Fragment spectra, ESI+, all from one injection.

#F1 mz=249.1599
mz 231.1499 abund 100 = C14H19N2O+ / mz 249.1605 abund 55 = C14H21N2O2+ precursor / mz 60.0448 abund 15 = C2H6NO+ / mz 232.1529 abund 11 / mz 232.1080 abund 9 / mz 84.9599 abund 8 / mz 226.9532 abund 6
Annotation: Best ion formula, uncertain: C14H21N2O2+. Elutes at 2.5 min.

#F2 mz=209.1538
mz 105.0701 abund 100 = C8H9+ / mz 107.0857 abund 97 = C8H11+ / mz 151.1117 abund 77 = C10H15O+ / mz 133.1012 abund 75 = C10H13+ / mz 147.1173 abund 65 = C11H15+ / mz 149.0604 abund 63 / mz 98.0602 abund 62 / mz 165.0507 abund 57 / mz 161.1331 abund 57 = C12H17+ / mz 191.1423 abund 56 / mz 119.0859 abund 43 = C9H11+ / mz 209.1535 abund 43 = C13H21O2+ precursor / mz 55.0549 abund 42 = C4H7+ / mz 121.1011 abund 41 = C9H13+ / mz 71.0496 abund 38 = C4H7O+ / mz 95.0857 abund 38 = C7H11+ / mz 81.0703 abund 37 = C6H9+ / mz 173.1324 abund 36 = C13H17+
Annotation: C13H21O2+; most likely C13H20O2 as [M+H]+. No structure assigned. Likely class: Prenol lipids. Elutes at 0.7 min.
Ranked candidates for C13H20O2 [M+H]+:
  CC(=O)C=CC12OC1(C)CCCC2(C)C: 6%
  hydroxy-beta-ionone, CC(=O)C=CC1=C(C)CC(O)CC1(C)C: 4%
  not listed: 90%

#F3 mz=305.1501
mz 142.0865 abund 100 = C7H12NO2+ / mz 164.0707 abund 37 = C9H10NO2+ / mz 124.0764 abund 27 = C7H10NO+ / mz 305.1463 abund 25 / mz 68.0499 abund 18 = C4H6N+ / mz 81.0701 abund 14 = C6H9+ / mz 263.1394 abund 8 = C14H19N2O3+ / mz 288.8373 abund 7 / mz 288.1327 abund 6 / mz 55.0137 abund 5
Annotation: Best ion formula, uncertain: C16H21N2O4+. Another ion of the same compound would help confirm this. Elutes at 2.6 min.

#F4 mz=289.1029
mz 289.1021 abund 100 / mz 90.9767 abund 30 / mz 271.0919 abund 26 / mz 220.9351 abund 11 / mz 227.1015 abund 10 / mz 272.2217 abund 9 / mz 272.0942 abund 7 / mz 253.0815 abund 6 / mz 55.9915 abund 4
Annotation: Precursor loses H2O to 271.0919, 2 H2O to 253.0815. Elutes at 2.6 min.

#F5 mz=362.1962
mz 202.1226 abund 100 = C13H16NO+ / mz 107.0491 abund 20 = C7H7O+ / mz 121.0650 abund 14 = C8H9O+ / mz 302.1750 abund 13 = C18H24NO3+ / mz 362.1970 abund 13 = C20H28NO5+ precursor / mz 159.0806 abund 12 = C11H11O+ / mz 96.0808 abund 8 = C6H10N+ / mz 58.0656 abund 7 = C3H8N+ / mz 297.0860 abund 5 / mz 241.1588 abund 4 = C17H21O+ / mz 298.0891 abund 4 / mz 131.0857 abund 4 / mz 105.9563 abund 4 / mz 125.0991 abund 3 / mz 51.9053 abund 3 / mz 76.9904 abund 3 / mz 64.9389 abund 3
Annotation: Best ion formula, uncertain: C20H28NO5+. Another ion of the same compound would help confirm this. Elutes at 3.2 min.

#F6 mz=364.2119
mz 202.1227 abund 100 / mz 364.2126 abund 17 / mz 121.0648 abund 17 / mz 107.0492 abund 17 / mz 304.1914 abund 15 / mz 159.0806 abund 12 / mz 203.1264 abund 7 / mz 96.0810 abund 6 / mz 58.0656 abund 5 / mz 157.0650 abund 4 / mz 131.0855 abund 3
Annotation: Precursor loses C2H4O2 to 304.1914. Formula candidates: C20H30NO5+ (84% of fragment height). Assuming C20H30NO5+: fragments: 304.1914 C18H26NO3+, 202.1227 C13H16NO+, 159.0806 C11H11O+, 121.0648 C8H9O+, 107.0492 C7H7O+, 96.0810 C6H10N+, 58.0656 C3H8N+. Elutes at 3.4 min.

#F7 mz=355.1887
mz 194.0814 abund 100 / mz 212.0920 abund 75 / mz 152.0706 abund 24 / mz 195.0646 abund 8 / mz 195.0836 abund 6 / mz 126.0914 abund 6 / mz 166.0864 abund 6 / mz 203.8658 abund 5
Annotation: Low-mass fragments fit 152.0706 C8H10NO2+, 126.0914 C7H12NO+. Elutes at 3.1 min.

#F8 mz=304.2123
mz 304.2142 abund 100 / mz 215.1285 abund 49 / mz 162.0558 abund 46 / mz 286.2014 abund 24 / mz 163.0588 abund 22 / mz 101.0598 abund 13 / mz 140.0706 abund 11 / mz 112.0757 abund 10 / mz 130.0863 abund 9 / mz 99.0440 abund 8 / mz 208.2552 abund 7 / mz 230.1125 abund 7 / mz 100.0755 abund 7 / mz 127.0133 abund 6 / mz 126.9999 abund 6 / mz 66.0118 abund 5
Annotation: Precursor loses H2O to 286.2014. Low-mass fragments fit 130.0863 C6H12NO2+, 112.0757 C6H10NO+, 101.0598 C5H9O2+, 100.0755 C5H10NO+, 99.0440 C5H7O2+. Elutes at 2.7 min.

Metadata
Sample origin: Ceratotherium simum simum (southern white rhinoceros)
Mass spectrometer: Q Exactive
This injection: health: healthy; sex: female; material: feces; extract: methanol-water (1:1); method: C18 reverse phase, positive ESI, Q Exactive
Dataset: SD Zoo - Rhino fecal samples 2019
Keywords: Rhino, fecal
Accession: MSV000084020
